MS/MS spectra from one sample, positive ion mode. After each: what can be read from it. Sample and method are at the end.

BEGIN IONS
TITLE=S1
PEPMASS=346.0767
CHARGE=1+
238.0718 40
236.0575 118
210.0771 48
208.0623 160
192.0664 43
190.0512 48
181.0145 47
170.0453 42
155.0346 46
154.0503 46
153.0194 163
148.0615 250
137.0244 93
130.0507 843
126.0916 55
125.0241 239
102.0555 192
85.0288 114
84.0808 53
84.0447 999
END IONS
By mass alone: 148.0615 C6H6N5+, 126.0916 C7H12NO+, 102.0555 C4H8NO2+, 85.0288 C4H5O2+, 84.0808 C5H10N+, 84.0447 C4H6NO+. Formula: undetermined. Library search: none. Eluted at 1.5 min.

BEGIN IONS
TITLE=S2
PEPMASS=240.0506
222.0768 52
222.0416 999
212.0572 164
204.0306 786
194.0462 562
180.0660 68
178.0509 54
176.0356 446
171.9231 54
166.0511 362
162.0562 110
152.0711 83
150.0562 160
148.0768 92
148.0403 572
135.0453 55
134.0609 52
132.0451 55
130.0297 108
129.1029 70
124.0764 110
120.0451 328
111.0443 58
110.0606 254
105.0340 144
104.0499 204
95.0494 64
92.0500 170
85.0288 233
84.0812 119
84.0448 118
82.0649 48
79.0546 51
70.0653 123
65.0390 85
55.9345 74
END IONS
Ion formula C10H10NO6+; adduct and structure open. Another ion of the same compound would help confirm this. Eluted at 1.5 min.

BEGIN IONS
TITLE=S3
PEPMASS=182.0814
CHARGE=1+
182.0807 146 precursor
158.9742 107
154.0497 999 C7H8NO3+
150.0546 215 C8H8NO2+
140.0704 141 C7H10NO2+
138.0547 166 C7H8NO2+
136.0755 311 C8H10NO+
136.0391 436 C7H6NO2+
126.0544 242 C6H8NO2+
122.0600 251 C7H8NO+
112.0755 332 C6H10NO+
110.0601 102 C6H8NO+
108.0806 201 C7H10N+
108.0441 844 C6H6NO+
106.0284 131 C6H4NO+
98.0600 112 C5H8NO+
96.0441 436 C5H6NO+
95.0489 221 C6H7O+
94.0648 374 C6H8N+
91.0540 163 C7H7+
88.9680 161
85.0281 95 C4H5O2+
84.0804 92 C5H10N+
84.0441 234 C4H6NO+
82.0648 121 C5H8N+
81.0333 102 C5H5O+
80.0492 832 C5H6N+
70.9576 350
70.0651 112 C4H8N+
70.0285 416 C3H4NO+
68.0491 252 C4H6N+
67.0539 240 C5H7+
66.0336 194 C4H4N+
55.0541 113 C4H7+
55.0178 78 C3H3O+
53.0384 251 C4H5+
END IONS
Ion formula C9H12NO3+; adduct and structure open. This scan alone may not settle the call. Eluted at 1.6 min.

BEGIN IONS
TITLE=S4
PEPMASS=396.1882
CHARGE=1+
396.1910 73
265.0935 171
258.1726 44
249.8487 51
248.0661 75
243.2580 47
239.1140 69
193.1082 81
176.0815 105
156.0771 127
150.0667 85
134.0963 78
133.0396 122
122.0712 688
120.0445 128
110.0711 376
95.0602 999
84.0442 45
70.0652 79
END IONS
By mass alone: 134.0963 C9H12N+, 122.0712 C6H8N3+, 110.0711 C5H8N3+, 95.0602 C5H7N2+, 70.0652 C4H8N+. Ranked ion formulas (unconfirmed): C17H26N5O6+ 0.26. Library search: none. Eluted at 1.6 min.

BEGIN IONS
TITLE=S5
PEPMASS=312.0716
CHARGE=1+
270.1801 48
268.2013 51
225.1593 51
213.1234 95
182.0448 999 C8H8NO4+
169.1337 44
169.0971 160
154.0497 875 C7H8NO3+
141.1022 231
136.0395 72 C7H6NO2+
131.0341 78 C5H7O4+
116.0705 63 C5H10NO2+
86.0963 73
85.0283 893 C4H5O2+
84.0808 67 C5H10N+
72.0807 52
70.0650 286 C4H8N+
END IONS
Ion formula probably C13H14NO8+. Eluted at 1.7 min.

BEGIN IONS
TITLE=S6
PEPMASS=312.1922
312.1927 43 precursor
222.0762 65
213.1236 61 C10H17N2O3+
192.0654 41
182.0450 999 C8H8NO4+
154.0499 801 C7H8NO3+
148.0762 48 C9H10NO+
141.1022 121 C7H13N2O+
136.0395 116 C7H6NO2+
131.0337 72 C5H7O4+
85.0284 874 C4H5O2+
84.0808 52 C5H10N+
84.0445 59 C4H6NO+
72.0807 43 C4H10N+
70.0650 228 C4H8N+
END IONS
Ion formula probably C15H26N3O4+. Eluted at 1.8 min.

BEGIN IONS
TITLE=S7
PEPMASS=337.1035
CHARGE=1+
337.1025 128 precursor
288.8553 47
263.1033 218 C13H15N2O4+
247.1076 135 C13H15N2O3+
245.0923 108 C13H13N2O3+
217.0975 108 C12H13N2O2+
201.1032 70
163.0863 104 C9H11N2O+
161.0595 92 C10H9O2+
151.0864 75 C8H11N2O+
150.0580 252
142.0498 239 C6H8NO3+
134.0964 999 C9H12N+
133.0763 60 C8H9N2+
133.0316 331
131.0497 53 C9H7O+
114.0549 260 C5H8NO2+
104.0526 190
96.0448 44 C5H6NO+
85.0279 79 C4H5O2+
84.0809 54 C5H10N+
84.0444 122 C4H6NO+
68.0495 82 C4H6N+
61.0108 53
END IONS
Ion formula probably C15H17N2O7+. This scan alone may not settle the call. Eluted at 1.8 min.

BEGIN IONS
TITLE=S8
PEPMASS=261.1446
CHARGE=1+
201.1230 45 C9H17N2O3+
170.0959 46
170.0687 42
158.0603 104 C10H8NO+
156.1021 313 C8H14NO2+
148.0607 137 C5H10NO4+
138.0913 48 C8H12NO+
136.0759 359 C8H10NO+
134.0961 55 C9H12N+
132.0441 44 C8H6NO+
130.0607 47
130.0499 362 C5H8NO3+
126.0914 261 C7H12NO+
120.0808 999 C8H10N+
119.0487 40 C8H7O+
114.0549 174 C5H8NO2+
113.0709 51 C5H9N2O+
107.0490 198 C7H7O+
102.0549 60 C4H8NO2+
98.0600 124 C5H8NO+
91.0542 42 C7H7+
90.0912 157 C4H12NO+
86.0963 891 C5H12N+
86.0600 405 C4H8NO+
84.0806 550 C5H10N+
84.0443 368 C4H6NO+
72.0806 232 C4H10N+
70.0650 487 C4H8N+
68.0493 182 C4H6N+
65.0383 58 C5H5+
END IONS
Likely formula C11H20N2O5 ([M+H]+, ion C11H21N2O5+). Likely class: Carboxylic acids and derivatives. Eluted at 1.9 min.

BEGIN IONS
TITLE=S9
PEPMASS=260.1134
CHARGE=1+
214.1440 48
183.0918 90
150.0662 44
135.0998 47
134.0964 999 C9H12N+
128.0706 46 C6H10NO2+
119.0729 147 C8H9N+•
86.0962 69 C5H12N+
84.0806 207 C5H10N+
84.0442 61 C4H6NO+
56.0493 60 C3H6N+
END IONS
Likely formula C11H17NO6 ([M+H]+, ion C11H18NO6+). Likely class: Carboxylic acids and derivatives. This scan alone may not settle the call. Eluted at 1.9 min.

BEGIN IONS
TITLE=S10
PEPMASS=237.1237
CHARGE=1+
191.0815 221 C10H11N2O2+
169.9329 47
149.0710 141 C8H9N2O+
146.0601 262 C9H8NO+
121.0760 94 C7H9N2+
120.0807 999 C8H10N+
81.0695 43 C6H9+
55.9343 215
END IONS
Likely formula C12H16N2O3 ([M+H]+, ion C12H17N2O3+). Eluted at 2.0 min.

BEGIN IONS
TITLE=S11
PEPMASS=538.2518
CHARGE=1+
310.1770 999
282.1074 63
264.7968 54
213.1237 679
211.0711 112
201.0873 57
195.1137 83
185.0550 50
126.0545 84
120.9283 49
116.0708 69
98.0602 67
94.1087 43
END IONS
By mass alone: 126.0545 C6H8NO2+, 116.0708 C5H10NO2+, 98.0602 C5H8NO+. Formula: undetermined. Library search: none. Eluted at 2.1 min.

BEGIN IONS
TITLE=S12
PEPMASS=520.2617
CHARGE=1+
458.1783 101
329.1347 909 C14H21N2O7+
314.3440 58
301.1400 872 C13H21N2O6+
290.1345 59 C11H20N3O6+
273.1083 245 C11H17N2O6+
258.0984 66 C12H12N5O2+
186.0763 404
168.0653 284 C8H10NO3+
150.0327 67
144.0655 377 C6H10NO3+
138.0548 999 C7H8NO2+
129.0660 150 C5H9N2O2+
126.0552 93 C6H8NO2+
116.0703 295 C5H10NO2+
102.0620 60
102.0548 280 C4H8NO2+
84.0444 134 C4H6NO+
END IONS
Ion formula probably C21H38N5O10+. Eluted at 2.1 min.

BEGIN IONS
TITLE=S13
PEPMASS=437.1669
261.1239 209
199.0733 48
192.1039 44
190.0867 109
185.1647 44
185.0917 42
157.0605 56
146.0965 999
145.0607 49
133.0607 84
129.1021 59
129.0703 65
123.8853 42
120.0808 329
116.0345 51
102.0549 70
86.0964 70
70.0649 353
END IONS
By mass alone: 157.0605 C6H9N2O3+, 146.0965 C10H12N+, 129.1021 C6H13N2O+, 129.0703 C10H9+, 120.0808 C8H10N+, 116.0345 C4H6NO3+, 102.0549 C4H8NO2+, 86.0964 C5H12N+, 70.0649 C4H8N+. Ranked ion formulas (unconfirmed): C19H25N4O8+ 0.43. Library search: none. Eluted at 2.3 min.

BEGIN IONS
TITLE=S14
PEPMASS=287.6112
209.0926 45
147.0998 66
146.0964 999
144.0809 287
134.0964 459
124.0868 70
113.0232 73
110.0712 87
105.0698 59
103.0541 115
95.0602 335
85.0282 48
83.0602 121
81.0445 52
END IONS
By mass alone: 83.0602 C4H7N2+, 81.0445 C4H5N2+. Formula: undetermined. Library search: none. Eluted at 2.3 min.

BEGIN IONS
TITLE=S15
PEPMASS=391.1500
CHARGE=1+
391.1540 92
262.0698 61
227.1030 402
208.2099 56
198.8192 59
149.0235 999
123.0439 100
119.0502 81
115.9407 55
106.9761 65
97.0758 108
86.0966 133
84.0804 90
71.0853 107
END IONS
Ranked ion formulas (unconfirmed): C19H23N2O7+ 0.75. Top candidate: [M+H]+ of C19H22N2O7. If C19H23N2O7+: fragments: 262.0698 C13H12NO5+, 227.1030 C10H15N2O4+, 149.0235 C8H5O3+, 123.0439 C7H7O2+, 97.0758 C5H9N2+, 86.0966 C5H12N+, 84.0804 C5H10N+, 71.0853 C5H11+. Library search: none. Eluted at 2.3 min.

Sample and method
Sample origin: Amycolatopsis japonicum
MS platform: Orbitrap ID-X
Preparation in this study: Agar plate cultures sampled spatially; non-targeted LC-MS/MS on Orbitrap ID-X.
Sample: setting: agar plate
Title: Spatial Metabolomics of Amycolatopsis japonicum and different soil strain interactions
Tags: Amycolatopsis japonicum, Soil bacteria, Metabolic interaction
